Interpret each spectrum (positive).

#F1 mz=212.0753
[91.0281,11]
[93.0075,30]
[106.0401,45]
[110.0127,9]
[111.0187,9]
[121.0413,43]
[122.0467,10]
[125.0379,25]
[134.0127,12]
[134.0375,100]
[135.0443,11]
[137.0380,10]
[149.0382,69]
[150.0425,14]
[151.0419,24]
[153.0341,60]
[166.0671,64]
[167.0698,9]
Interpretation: Not annotated. Elutes at 0.5 min.

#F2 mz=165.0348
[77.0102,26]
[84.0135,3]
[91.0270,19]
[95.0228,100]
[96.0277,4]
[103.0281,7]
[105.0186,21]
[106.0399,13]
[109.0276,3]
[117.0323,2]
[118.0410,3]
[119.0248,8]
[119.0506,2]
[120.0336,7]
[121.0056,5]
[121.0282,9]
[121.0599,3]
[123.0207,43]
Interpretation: Low-mass fragments fit 106.0399 C5H4N3+. Elutes at 0.4 min.

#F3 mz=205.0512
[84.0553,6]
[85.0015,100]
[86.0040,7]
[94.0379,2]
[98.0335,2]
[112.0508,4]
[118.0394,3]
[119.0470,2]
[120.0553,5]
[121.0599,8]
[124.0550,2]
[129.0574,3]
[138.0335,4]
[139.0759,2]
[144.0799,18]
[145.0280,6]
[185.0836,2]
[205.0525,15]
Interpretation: Low-mass fragments fit 144.0799 C10H10N+, 84.0553 C3H6N3+. Elutes at 0.3 min.

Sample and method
Sample origin: Pisolithus arhizus
MS platform: impact HD
Setting: wild collected, mushroom festival, rural
Material: mushroom fruiting body tissue
Extract: methanol
Dataset: Mount Pisgah Mushrooms 2019 Samples
MassIVE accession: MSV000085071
